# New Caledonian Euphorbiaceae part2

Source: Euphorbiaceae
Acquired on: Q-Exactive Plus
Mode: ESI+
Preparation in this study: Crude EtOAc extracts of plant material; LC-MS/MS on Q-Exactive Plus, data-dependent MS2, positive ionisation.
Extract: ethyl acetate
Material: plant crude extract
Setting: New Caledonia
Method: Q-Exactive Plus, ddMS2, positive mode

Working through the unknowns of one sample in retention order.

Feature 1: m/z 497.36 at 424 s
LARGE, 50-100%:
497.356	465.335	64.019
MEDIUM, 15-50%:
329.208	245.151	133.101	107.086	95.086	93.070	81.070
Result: By mass alone: 107.086 C8H11+, 95.086 C7H11+, 93.070 C7H9+, 81.070 C6H9+, 64.019 C4H2N+. No formula scored well. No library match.

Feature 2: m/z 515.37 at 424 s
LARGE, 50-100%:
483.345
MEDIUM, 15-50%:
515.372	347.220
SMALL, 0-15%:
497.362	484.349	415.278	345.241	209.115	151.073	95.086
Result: By mass alone: 95.086 C7H11+. No formula scored well. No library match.

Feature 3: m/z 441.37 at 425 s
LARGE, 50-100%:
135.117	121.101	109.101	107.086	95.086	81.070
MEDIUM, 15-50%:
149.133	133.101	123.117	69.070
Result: By mass alone: 149.133 C11H17+, 123.117 C9H15+, 109.101 C8H13+, 107.086 C8H11+, 95.086 C7H11+, 81.070 C6H9+, 69.070 C5H9+. No formula scored well. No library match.

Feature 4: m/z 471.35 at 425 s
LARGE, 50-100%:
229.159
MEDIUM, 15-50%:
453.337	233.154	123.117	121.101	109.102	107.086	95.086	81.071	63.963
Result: By mass alone: 123.117 C9H15+, 109.102 C8H13+, 107.086 C8H11+, 95.086 C7H11+, 81.071 C6H9+. No formula scored well. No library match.

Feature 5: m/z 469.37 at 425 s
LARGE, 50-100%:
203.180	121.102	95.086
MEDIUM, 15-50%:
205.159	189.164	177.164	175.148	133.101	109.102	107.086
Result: By mass alone: 109.102 C8H13+, 107.086 C8H11+, 95.086 C7H11+. No formula scored well. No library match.

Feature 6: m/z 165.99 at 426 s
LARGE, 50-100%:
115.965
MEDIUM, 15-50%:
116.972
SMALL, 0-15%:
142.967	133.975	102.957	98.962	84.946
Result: Reads as inorganic or metal-containing ion.

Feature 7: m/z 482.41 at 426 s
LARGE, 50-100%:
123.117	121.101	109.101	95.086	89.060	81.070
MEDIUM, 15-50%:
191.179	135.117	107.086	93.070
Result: By mass alone: 123.117 C9H15+, 109.101 C8H13+, 107.086 C8H11+, 95.086 C7H11+, 93.070 C7H9+, 89.060 C4H9O2+, 81.070 C6H9+. No formula scored well. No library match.

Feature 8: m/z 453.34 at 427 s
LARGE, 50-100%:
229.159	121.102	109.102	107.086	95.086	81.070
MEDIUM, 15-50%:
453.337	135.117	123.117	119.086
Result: By mass alone: 123.117 C9H15+, 119.086 C9H11+, 109.102 C8H13+, 107.086 C8H11+, 95.086 C7H11+, 81.070 C6H9+. No formula scored well. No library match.

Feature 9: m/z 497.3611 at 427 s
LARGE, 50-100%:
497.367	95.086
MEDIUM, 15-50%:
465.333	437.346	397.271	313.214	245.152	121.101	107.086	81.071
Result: By mass alone: 107.086 C8H11+, 95.086 C7H11+, 81.071 C6H9+. No formula scored well. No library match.

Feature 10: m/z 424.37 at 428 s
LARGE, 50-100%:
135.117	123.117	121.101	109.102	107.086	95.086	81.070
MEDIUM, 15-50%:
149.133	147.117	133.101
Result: By mass alone: 149.133 C11H17+, 123.117 C9H15+, 109.102 C8H13+, 107.086 C8H11+, 95.086 C7H11+, 81.070 C6H9+. No formula scored well. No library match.

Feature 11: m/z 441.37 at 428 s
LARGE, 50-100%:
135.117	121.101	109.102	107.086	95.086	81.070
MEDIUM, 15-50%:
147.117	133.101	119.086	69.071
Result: By mass alone: 119.086 C9H11+, 109.102 C8H13+, 107.086 C8H11+, 95.086 C7H11+, 81.070 C6H9+, 69.071 C5H9+. No formula scored well. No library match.

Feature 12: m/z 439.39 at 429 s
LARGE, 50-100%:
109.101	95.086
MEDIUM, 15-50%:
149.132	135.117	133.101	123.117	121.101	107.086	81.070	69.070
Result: By mass alone: 149.132 C11H17+, 123.117 C9H15+, 109.101 C8H13+, 107.086 C8H11+, 95.086 C7H11+, 81.070 C6H9+, 69.070 C5H9+. No formula scored well. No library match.

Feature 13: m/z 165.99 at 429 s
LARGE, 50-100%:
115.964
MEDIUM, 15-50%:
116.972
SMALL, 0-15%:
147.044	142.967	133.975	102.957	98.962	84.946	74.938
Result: Reads as inorganic or metal-containing ion.

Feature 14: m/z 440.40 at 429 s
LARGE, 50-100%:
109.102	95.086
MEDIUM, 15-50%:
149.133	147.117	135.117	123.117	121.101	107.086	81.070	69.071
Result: By mass alone: 149.133 C11H17+, 123.117 C9H15+, 109.102 C8H13+, 107.086 C8H11+, 95.086 C7H11+, 81.070 C6H9+, 69.071 C5H9+. No formula scored well. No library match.

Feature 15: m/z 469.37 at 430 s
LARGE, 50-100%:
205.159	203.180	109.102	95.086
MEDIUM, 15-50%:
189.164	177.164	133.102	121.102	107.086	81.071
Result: By mass alone: 109.102 C8H13+, 107.086 C8H11+, 95.086 C7H11+, 81.071 C6H9+. No formula scored well. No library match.

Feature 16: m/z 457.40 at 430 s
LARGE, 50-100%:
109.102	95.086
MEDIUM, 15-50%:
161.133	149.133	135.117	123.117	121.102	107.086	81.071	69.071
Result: By mass alone: 161.133 C12H17+, 149.133 C11H17+, 123.117 C9H15+, 109.102 C8H13+, 107.086 C8H11+, 95.086 C7H11+, 81.071 C6H9+, 69.071 C5H9+. No formula scored well. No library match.

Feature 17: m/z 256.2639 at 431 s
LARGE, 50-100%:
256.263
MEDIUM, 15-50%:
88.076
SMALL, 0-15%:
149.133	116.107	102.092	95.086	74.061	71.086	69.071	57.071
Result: By mass alone: 116.107 C6H14NO+, 102.092 C5H12NO+, 88.076 C4H10NO+, 74.061 C3H8NO+, 71.086 C5H11+, 69.071 C5H9+. No formula scored well. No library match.

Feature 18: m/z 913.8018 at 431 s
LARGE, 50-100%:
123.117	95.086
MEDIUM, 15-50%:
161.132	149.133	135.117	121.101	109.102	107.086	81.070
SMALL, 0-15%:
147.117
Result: By mass alone: 161.132 C12H17+, 149.133 C11H17+, 123.117 C9H15+, 109.102 C8H13+, 107.086 C8H11+, 95.086 C7H11+, 81.070 C6H9+. No formula scored well. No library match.

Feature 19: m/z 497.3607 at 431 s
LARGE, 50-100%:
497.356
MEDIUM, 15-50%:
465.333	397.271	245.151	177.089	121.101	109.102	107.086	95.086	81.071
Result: By mass alone: 109.102 C8H13+, 107.086 C8H11+, 95.086 C7H11+. No formula scored well. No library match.

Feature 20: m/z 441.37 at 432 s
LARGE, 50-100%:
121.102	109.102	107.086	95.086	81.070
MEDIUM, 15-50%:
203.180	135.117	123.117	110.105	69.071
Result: By mass alone: 123.117 C9H15+, 109.102 C8H13+, 107.086 C8H11+, 95.086 C7H11+, 81.070 C6H9+, 69.071 C5H9+. No formula scored well. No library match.

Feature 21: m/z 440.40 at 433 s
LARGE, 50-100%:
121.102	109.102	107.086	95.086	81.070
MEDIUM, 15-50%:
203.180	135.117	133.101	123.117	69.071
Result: By mass alone: 123.117 C9H15+, 109.102 C8H13+, 107.086 C8H11+, 95.086 C7H11+, 81.070 C6H9+, 69.071 C5H9+. No formula scored well. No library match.

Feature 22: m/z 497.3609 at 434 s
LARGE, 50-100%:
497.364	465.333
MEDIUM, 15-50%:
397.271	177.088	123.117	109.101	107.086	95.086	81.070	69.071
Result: By mass alone: 123.117 C9H15+, 109.101 C8H13+, 107.086 C8H11+, 95.086 C7H11+, 81.070 C6H9+. No formula scored well. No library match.

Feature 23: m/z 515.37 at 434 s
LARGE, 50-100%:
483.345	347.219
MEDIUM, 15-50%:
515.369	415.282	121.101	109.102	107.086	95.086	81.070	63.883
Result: By mass alone: 109.102 C8H13+, 107.086 C8H11+, 95.086 C7H11+, 81.070 C6H9+. No formula scored well. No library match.

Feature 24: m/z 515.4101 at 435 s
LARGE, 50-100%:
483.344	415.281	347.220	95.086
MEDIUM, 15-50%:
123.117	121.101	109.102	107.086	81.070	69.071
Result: By mass alone: 123.117 C9H15+, 109.102 C8H13+, 107.086 C8H11+, 95.086 C7H11+, 81.070 C6H9+. No formula scored well. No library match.

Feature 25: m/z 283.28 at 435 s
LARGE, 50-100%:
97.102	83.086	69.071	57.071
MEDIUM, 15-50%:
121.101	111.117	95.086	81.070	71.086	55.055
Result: By mass alone: 83.086 C6H11+, 81.070 C6H9+, 71.086 C5H11+, 69.071 C5H9+. No formula scored well. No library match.

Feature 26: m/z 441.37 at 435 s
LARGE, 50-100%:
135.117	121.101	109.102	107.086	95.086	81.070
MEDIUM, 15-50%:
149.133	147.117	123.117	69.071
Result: By mass alone: 149.133 C11H17+, 123.117 C9H15+, 109.102 C8H13+, 107.086 C8H11+, 95.086 C7H11+, 81.070 C6H9+, 69.071 C5H9+. No formula scored well. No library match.

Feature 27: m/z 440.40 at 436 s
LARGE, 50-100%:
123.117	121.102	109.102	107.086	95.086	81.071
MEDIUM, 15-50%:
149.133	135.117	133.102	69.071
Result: By mass alone: 149.133 C11H17+, 123.117 C9H15+, 109.102 C8H13+, 107.086 C8H11+, 95.086 C7H11+. No formula scored well. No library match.

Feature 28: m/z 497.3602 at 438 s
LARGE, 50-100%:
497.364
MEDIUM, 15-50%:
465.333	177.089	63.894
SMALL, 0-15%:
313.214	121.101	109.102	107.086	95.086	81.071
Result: By mass alone: 109.102 C8H13+, 107.086 C8H11+, 95.086 C7H11+, 81.071 C6H9+. No formula scored well. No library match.

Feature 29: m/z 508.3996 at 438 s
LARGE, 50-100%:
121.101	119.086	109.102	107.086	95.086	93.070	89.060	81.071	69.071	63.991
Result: By mass alone: 119.086 C9H11+, 109.102 C8H13+, 107.086 C8H11+, 95.086 C7H11+, 93.070 C7H9+, 89.060 C4H9O2+, 81.071 C6H9+. No formula scored well. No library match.

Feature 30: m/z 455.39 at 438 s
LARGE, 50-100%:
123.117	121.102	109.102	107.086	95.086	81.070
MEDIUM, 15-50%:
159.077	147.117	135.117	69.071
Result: By mass alone: 159.077 C6H11N2O3+, 123.117 C9H15+, 109.102 C8H13+, 107.086 C8H11+, 95.086 C7H11+, 81.070 C6H9+. No formula scored well. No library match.

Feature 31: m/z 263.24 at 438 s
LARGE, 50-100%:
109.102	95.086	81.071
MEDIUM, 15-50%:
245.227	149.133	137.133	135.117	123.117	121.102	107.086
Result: No formula scored well. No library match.

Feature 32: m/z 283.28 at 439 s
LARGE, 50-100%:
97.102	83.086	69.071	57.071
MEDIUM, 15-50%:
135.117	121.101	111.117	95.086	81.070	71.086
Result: By mass alone: 83.086 C6H11+, 81.070 C6H9+, 71.086 C5H11+, 69.071 C5H9+. No formula scored well. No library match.

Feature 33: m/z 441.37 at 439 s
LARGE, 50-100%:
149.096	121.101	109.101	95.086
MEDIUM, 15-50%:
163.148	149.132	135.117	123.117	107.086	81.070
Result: By mass alone: 163.148 C12H19+, 149.132 C11H17+, 149.096 C10H13O+, 123.117 C9H15+, 109.101 C8H13+, 107.086 C8H11+, 95.086 C7H11+, 81.070 C6H9+. No formula scored well. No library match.

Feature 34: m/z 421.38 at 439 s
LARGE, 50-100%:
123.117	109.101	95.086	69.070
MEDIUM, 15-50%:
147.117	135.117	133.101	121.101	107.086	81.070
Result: By mass alone: 123.117 C9H15+, 109.101 C8H13+, 107.086 C8H11+, 95.086 C7H11+, 81.070 C6H9+, 69.070 C5H9+. No formula scored well. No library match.
